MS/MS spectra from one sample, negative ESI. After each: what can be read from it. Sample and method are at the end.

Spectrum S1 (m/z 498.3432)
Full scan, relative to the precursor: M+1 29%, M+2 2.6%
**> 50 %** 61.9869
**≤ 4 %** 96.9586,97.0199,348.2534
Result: Best ion formula, uncertain: C27H48NO7-. Much of the strong signal is not assigned to this ion. It comes off at 9.8 min. Energy setting: 60.

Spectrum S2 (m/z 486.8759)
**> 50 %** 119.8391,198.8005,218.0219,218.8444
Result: Reads as inorganic or metal-containing ion. It comes off at 12.9 min. Energy setting: 60.

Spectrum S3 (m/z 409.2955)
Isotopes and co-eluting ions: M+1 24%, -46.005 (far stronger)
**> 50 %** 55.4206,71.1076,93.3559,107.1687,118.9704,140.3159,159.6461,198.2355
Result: Best ion formula, uncertain: C24H41O5-. Another ion of the same compound would help confirm this. Much of the strong signal is not assigned to this ion. It comes off at 9.5 min. Energy setting: 60.

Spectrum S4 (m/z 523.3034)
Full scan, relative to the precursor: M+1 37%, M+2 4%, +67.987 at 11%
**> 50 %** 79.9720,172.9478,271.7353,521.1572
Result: Best ion formula, uncertain: C30H44NaO6-. Another ion of the same compound would help confirm this. Much of the strong signal is not assigned to this ion. It comes off at 9.8 min. Energy setting: 60.

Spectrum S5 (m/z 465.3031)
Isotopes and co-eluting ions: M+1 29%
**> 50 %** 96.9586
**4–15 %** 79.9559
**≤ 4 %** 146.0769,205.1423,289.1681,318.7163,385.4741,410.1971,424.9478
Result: Composition C27H45O4S-; not identified further. A better scan would help confirm this. Much of the strong signal is not assigned to this ion. It comes off at 10.3 min. Energy setting: 60.

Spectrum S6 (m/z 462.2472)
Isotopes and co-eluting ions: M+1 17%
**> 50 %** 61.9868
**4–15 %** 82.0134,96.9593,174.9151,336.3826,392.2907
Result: Best ion formula, uncertain: C23H37NNaO7-. Another ion of the same compound would help confirm this. Much of the strong signal is not assigned to this ion. It comes off at 8.9 min. Energy setting: 60.

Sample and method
Organism or sample type: Rattus norvegicus
MS platform: Thermo Q Exactive Orbitrap
Preparation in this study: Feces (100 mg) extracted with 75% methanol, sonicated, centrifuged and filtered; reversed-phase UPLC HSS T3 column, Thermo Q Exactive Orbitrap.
Dose: 0.315 g/kg body weight
Material: feces
Health: CCl4-induced liver fibrosis
Time: 2 weeks
Treatment: Rhododendron molle extract
Dataset: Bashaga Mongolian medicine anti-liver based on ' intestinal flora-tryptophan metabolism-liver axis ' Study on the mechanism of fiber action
